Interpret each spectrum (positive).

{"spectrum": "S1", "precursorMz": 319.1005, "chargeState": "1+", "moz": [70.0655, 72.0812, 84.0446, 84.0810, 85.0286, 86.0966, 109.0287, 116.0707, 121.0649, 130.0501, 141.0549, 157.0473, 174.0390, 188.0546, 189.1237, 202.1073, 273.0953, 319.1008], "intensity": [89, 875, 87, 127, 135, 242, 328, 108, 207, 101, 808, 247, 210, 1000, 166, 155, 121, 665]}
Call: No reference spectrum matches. No formula scored well. Precursor loses CH2O2 to 273.0953, C6H10O5 to 157.0473. By mass alone: 141.0549 C7H9O3+, 130.0501 C5H8NO3+, 121.0649 C8H9O+, 116.0707 C5H10NO2+, 109.0287 C6H5O2+, 86.0966 C5H12N+, 85.0286 C4H5O2+, 84.0810 C5H10N+, 84.0446 C4H6NO+, 72.0812 C4H10N+, 70.0655 C4H8N+. Elutes at 0.5 min.

{"spectrum": "S2", "precursorMz": 436.1821, "chargeState": "1+", "moz": [57.0340, 71.0495, 75.0444, 83.0494, 85.0286, 86.0320, 97.0286, 111.0442, 116.0708, 120.0811, 127.0391, 129.0548, 130.0583, 145.0496, 146.0814, 147.0654, 164.0920, 166.0867], "intensity": [72, 541, 38, 64, 1000, 34, 36, 52, 26, 41, 57, 515, 26, 47, 24, 114, 91, 23], "assignment": ["C3H5O+", "C4H7O+", "", "C5H7O+", "C4H5O2+", "", "", "C6H7O2+", "", "", "C6H7O3+", "C6H9O3+", "", "C6H9O4+", "", "C6H11O4+", "C6H14NO4+", ""]}
Call: [M+NH4]+ of C18H26O11; a weak lead is CC1OC(OCC2OC(Oc3ccc(O)cc3)C(O)C(O)C2O)C(O)C(O)C1O or something close to it. Class: Organooxygen compounds. (p = 0.52). Elutes at 0.5 min.
Candidates for C18H26O11 [M+NH4]+, with the chance of each: CC1OC(OCC2OC(Oc3ccc(O)cc3)C(O)C(O)C2O)C(O)C(O)C1O 36%; CC1OC(OC2C(Oc3ccc(O)cc3)OC(CO)C(O)C2O)C(O)C(O)C1O (in silico) 4%; not listed 60%

{"spectrum": "S3", "precursorMz": 305.0858, "chargeState": "1+", "moz": [70.0656, 72.0812, 84.0810, 86.0967, 100.0395, 110.0715, 118.0865, 129.1025, 151.0757, 156.0771, 157.1338, 158.0605, 159.0281, 159.0767, 173.0437, 174.0470, 187.0718, 305.0864], "intensity": [69, 239, 133, 142, 66, 110, 75, 97, 187, 279, 81, 91, 928, 175, 1000, 94, 92, 140], "assignment": ["C4H8N+", "C4H10N+", "C5H10N+", "C5H12N+", "C4H6NO2+", "C5H8N3+", "C5H12NO2+", "", "C9H11O2+", "C6H10N3O2+", "", "C10H8NO+", "C5H4N4NaO+", "C6H11N2O3+", "C6H6N4NaO+", "", "C7H11N2O4+", "C11H14N4NaO5+ precursor"]}
Call: Likely formula C11H14N4O5 ([M+Na]+, ion C11H14N4NaO5+). A better scan would help confirm this. (p = 0.80). Elutes at 0.5 min.

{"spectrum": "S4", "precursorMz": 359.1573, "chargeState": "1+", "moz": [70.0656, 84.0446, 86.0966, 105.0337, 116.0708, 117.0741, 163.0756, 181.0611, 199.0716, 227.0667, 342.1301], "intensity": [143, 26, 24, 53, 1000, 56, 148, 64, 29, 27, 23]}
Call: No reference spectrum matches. Tentative formulas, best first: C14H23N4O7+ (94% of fragment height); C12H28N2O8P+ (87% of fragment height). Top candidate: [M+H]+ of C14H22N4O7. If C14H23N4O7+: main product ions: 181.0611 C8H9N2O3+, 163.0756 C10H11O2+, 116.0708 C5H10NO2+, 105.0337 C7H5O+, 70.0656 C4H8N+. Elutes at 0.6 min.

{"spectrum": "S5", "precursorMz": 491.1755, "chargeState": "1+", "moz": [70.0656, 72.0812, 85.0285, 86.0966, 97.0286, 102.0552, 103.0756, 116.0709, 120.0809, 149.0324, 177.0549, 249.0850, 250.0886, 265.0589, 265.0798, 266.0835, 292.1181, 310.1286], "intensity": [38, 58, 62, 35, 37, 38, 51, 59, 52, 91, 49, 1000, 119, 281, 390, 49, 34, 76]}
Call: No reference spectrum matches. No formula scored well. By mass alone: 120.0809 C8H10N+, 116.0709 C5H10NO2+, 103.0756 C5H11O2+, 85.0285 C4H5O2+, 72.0812 C4H10N+. Elutes at 0.6 min.

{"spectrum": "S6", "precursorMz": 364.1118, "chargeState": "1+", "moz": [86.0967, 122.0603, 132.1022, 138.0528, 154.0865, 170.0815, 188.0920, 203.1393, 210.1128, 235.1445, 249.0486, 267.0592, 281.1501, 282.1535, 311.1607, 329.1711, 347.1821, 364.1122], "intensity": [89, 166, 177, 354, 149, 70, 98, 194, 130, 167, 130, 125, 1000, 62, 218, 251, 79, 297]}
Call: Ion formula probably C14H19N3NaO7+. Another ion of the same compound would help confirm this. Elutes at 0.6 min.

{"spectrum": "S7", "precursorMz": 400.2199, "chargeState": "1+", "moz": [70.0656, 72.0812, 84.0446, 85.0286, 98.9843, 116.0708, 117.0743, 129.0661, 155.0107, 169.0612, 173.0212, 195.0767, 211.0369, 212.1033, 227.1032, 229.0479, 240.0983, 355.1621], "intensity": [125, 103, 120, 22, 76, 1000, 57, 145, 180, 24, 22, 30, 21, 50, 32, 36, 140, 26], "assignment": ["C4H8N+", "C4H10N+", "C4H6NO+", "", "", "C5H10NO2+", "", "C5H9N2O2+", "", "", "", "", "", "C9H14N3O3+", "", "", "C10H14N3O4+", ""]}
Call: Ion formula probably C17H30N5O6+. (p = 0.70). Elutes at 0.6 min.

{"spectrum": "S8", "precursorMz": 282.1432, "chargeState": "1+", "moz": [70.0655, 72.0812, 84.0447, 105.0701, 116.0708, 121.0285, 123.0791, 151.0481, 151.0615, 152.0321, 169.0586, 173.0924, 182.0811, 195.1134, 235.1444, 264.1344, 266.1390, 282.1424], "intensity": [118, 157, 41, 94, 246, 36, 70, 270, 39, 197, 457, 36, 41, 78, 91, 82, 152, 1000], "assignment": ["C4H8N+", "C4H10N+", "C4H6NO+", "C8H9+", "C5H10NO2+", "C7H5O2+", "", "C5H8N2NaO2+", "", "C5H7NNaO3+", "C5H10N2NaO3+", "C7H13N2O3+", "C9H12NO3+", "C10H15N2O2+ (CH6NNaO2 lost)", "", "", "", "C11H21N3NaO4+ precursor"]}
Call: Likely formula C11H21N3O4 ([M+Na]+, ion C11H21N3NaO4+). Another ion of the same compound would help confirm this. (p = 0.71). Elutes at 0.7 min.

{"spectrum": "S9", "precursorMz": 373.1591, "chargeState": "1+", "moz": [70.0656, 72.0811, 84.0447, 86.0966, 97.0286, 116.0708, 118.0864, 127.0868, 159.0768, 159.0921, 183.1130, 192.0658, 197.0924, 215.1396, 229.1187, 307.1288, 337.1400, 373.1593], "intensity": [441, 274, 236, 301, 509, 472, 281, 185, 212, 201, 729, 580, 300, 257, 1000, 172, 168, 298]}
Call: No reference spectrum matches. Tentative formulas, best first: C14H26N2NaO8+ (93% of fragment height). By mass alone: 159.0921 C10H11N2+, 159.0768 C6H11N2O3+, 127.0868 C6H11N2O+, 118.0864 C5H12NO2+, 116.0708 C5H10NO2+, 97.0286 C5H5O2+, 86.0966 C5H12N+, 84.0447 C4H6NO+, 72.0811 C4H10N+, 70.0656 C4H8N+. Elutes at 0.7 min.

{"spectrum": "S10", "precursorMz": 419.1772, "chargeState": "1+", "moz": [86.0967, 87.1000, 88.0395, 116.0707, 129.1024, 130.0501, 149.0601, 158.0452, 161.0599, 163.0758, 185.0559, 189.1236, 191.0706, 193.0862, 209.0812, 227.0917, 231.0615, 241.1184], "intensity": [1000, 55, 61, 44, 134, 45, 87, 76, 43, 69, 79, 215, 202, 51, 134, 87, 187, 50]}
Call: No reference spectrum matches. Tentative formulas, best first: C16H27N4O9+ (96% of fragment height). By mass alone: 158.0452 C6H8NO4+, 129.1024 C6H13N2O+, 88.0395 C3H6NO2+, 86.0967 C5H12N+. Elutes at 0.7 min.

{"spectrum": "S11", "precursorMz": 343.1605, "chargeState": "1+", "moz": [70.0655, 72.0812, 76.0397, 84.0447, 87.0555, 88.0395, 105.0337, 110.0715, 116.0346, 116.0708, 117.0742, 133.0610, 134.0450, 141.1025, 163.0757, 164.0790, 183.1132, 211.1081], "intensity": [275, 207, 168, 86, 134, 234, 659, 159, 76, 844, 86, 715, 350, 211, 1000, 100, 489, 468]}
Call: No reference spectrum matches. No formula scored well. By mass alone: 141.1025 C7H13N2O+, 116.0708 C5H10NO2+, 116.0346 C4H6NO3+, 110.0715 C5H8N3+, 88.0395 C3H6NO2+, 87.0555 C3H7N2O+, 84.0447 C4H6NO+, 76.0397 C2H6NO2+, 72.0812 C4H10N+, 70.0655 C4H8N+. Elutes at 0.7 min.

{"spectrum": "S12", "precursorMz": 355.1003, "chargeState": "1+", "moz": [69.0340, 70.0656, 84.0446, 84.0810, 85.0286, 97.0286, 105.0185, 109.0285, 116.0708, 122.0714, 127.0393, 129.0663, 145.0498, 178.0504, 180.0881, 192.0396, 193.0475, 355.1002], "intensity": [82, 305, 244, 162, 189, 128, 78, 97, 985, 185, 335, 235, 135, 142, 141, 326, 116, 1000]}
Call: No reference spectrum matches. Tentative formulas, best first: C12H15N6O7+ (100% of fragment height). Top candidate: [M+H]+ of C12H14N6O7. If C12H15N6O7+: peaks explained: 193.0475 C6H5N6O2+, 180.0881 C7H10N5O+, 178.0504 C9H8NO3+, 145.0498 C6H9O4+, 129.0663 C5H9N2O2+, 127.0393 C6H7O3+, 122.0714 C6H8N3+, 116.0708 C5H10NO2+, 109.0285 C6H5O2+, 105.0185 C3H5O4+, 97.0286 C5H5O2+, 85.0286 C4H5O2+, 84.0810 C5H10N+, 84.0446 C4H6NO+, 70.0656 C4H8N+, 69.0340 C4H5O+. Precursor loses C6H10O5 to 193.0475. Elutes at 0.8 min.

{"spectrum": "S13", "precursorMz": 334.1126, "chargeState": "1+", "moz": [60.0813, 70.0656, 84.0810, 85.0286, 86.0966, 104.0530, 109.0651, 129.0661, 132.1021, 137.0600, 149.0600, 150.0634, 157.0612, 175.0716, 202.0701, 203.0646, 203.0743, 334.1126], "intensity": [32, 28, 28, 115, 76, 28, 30, 23, 36, 101, 86, 87, 25, 31, 1000, 30, 69, 313], "assignment": ["", "", "", "C4H5O2+", "C5H12N+", "", "", "", "", "C8H9O2+", "C9H9O2+", "C5H9N3NaO+", "", "", "C7H9N5NaO+", "", "", "C12H17N5NaO5+ precursor"]}
Call: Likely formula C12H17N5O5 ([M+Na]+, ion C12H17N5NaO5+). (p = 0.72). Elutes at 0.8 min.
Candidates for C12H17N5O5 [M+Na]+, with the chance of each: N2,N2-Dimethylguanosine, CN(C)c1nc2c(ncn2C2OC(CO)C(O)C2O)c(=O)[nH]1 22%; not listed 78%

{"spectrum": "S14", "precursorMz": 417.1855, "chargeState": "1+", "moz": [70.0655, 72.0812, 86.0967, 116.0708, 146.0601, 174.0552, 185.0557, 187.1079, 189.1236, 202.0501, 203.0536, 203.1029, 220.0607, 231.0618, 255.1324, 304.1009, 373.1593, 417.1850], "intensity": [151, 262, 932, 227, 165, 378, 213, 109, 146, 1000, 106, 134, 464, 135, 130, 319, 138, 686], "assignment": ["C4H8N+", "C4H10N+", "C5H12N+", "C5H10NO2+", "C9H8NO+", "C10H8NO2+", "C7H9N2O4+", "C8H15N2O3+", "C8H17N2O3+", "C11H8NO3+", "", "C8H15N2O4+", "C11H10NO4+", "C8H11N2O6+", "C10H20N2NaO4+", "C10H19NNaO8+", "C14H26N2NaO8+ (C2H4O lost)", "C16H30N2NaO9+ precursor"]}
Call: Likely formula C16H30N2O9 ([M+Na]+, ion C16H30N2NaO9+). Class: Carboxylic acids and derivatives. Another ion of the same compound would help confirm this. (p = 0.82). Elutes at 0.8 min.

{"spectrum": "S15", "precursorMz": 404.1534, "chargeState": "1+", "moz": [70.0655, 72.0811, 74.0604, 84.0810, 86.0967, 104.0531, 177.0873, 187.1080, 187.1446, 195.1493, 201.1234, 215.1389, 242.1005, 258.1450, 287.1106, 320.1976, 333.1161, 404.1534], "intensity": [51, 35, 23, 15, 340, 20, 22, 47, 17, 15, 35, 17, 47, 16, 118, 35, 35, 1000], "assignment": ["C4H8N+", "C4H10N+", "C3H8NO+", "C5H10N+", "C5H12N+", "", "", "", "", "", "", "", "C9H17NNaO5+", "", "C11H20NaO7+", "", "C12H22NaO9+ (C3H5NO lost)", "C15H27NNaO10+ precursor"]}
Call: [M+Na]+ of C15H27NO10; a weak lead is CC(C)(COC1OC(CO)C(O)C(O)C1O)C(O)C(=O)NCCC(=O)O or something close to it. (p = 0.55). Elutes at 0.8 min.
Candidates for C15H27NO10 [M+Na]+, with the chance of each: CC(C)(COC1OC(CO)C(O)C(O)C1O)C(O)C(=O)NCCC(=O)O 18%; not listed 82%

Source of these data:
Sample origin: Mus musculus
Instrument: Q Exactive
Study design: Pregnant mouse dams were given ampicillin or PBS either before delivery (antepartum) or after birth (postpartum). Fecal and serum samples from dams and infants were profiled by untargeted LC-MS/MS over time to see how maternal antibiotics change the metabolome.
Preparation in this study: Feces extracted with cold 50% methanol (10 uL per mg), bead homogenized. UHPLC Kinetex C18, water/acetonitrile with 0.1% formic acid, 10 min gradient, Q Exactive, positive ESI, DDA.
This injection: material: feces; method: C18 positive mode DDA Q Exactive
Dataset: Maternal Infant Mouse Antibiotics
Tags: antibiotics, milk
